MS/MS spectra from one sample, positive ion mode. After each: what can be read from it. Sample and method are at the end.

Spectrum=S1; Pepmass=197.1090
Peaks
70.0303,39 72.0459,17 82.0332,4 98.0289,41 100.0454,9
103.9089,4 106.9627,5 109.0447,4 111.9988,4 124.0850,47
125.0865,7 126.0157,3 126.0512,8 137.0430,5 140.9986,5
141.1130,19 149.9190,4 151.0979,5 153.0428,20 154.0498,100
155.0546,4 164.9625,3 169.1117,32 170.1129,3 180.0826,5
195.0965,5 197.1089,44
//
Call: Likely inorganic or metal-containing ion. This scan alone may not settle the call. Eluted at 9.8 min.

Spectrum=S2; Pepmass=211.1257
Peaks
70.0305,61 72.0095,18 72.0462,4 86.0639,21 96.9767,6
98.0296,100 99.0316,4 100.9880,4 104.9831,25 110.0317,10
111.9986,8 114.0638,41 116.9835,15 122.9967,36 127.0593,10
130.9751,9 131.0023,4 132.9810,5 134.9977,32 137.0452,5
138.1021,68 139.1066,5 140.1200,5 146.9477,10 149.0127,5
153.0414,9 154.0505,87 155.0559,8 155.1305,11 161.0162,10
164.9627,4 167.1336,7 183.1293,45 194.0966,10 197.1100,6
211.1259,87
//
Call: Mass differences fit CO to 183.1293. Eluted at 9.8 min.

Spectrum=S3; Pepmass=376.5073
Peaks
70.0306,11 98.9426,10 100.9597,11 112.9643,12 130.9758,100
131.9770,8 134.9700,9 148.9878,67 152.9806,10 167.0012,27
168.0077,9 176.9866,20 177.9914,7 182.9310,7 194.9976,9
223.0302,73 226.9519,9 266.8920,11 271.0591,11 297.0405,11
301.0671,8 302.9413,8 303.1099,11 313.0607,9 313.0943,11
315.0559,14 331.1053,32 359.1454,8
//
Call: Likely inorganic or metal-containing ion. This scan alone may not settle the call. Eluted at 9.5 min.

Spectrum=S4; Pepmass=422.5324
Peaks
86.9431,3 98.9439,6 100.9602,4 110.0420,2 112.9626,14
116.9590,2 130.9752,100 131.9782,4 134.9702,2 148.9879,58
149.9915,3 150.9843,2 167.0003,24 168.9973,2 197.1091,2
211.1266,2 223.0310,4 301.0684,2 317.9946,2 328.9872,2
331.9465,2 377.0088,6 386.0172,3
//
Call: Likely inorganic or metal-containing ion. Eluted at 9.7 min.

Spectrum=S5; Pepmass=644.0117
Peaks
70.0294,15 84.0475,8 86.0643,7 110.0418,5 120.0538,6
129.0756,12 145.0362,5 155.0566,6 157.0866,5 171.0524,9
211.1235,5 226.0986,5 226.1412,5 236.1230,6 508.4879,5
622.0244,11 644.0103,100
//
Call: Likely inorganic or metal-containing ion. This scan alone may not settle the call. Eluted at 9.6 min.

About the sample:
Study organism: Skin microbe isolates
MS platform: impact HD
Extract: SPE HLB, 100% MeOH elution
Medium: TSB
Setting: human skin isolate
Material: culture extract of skin isolate
Dataset: Human Skin Microbiome Isolates
Accession: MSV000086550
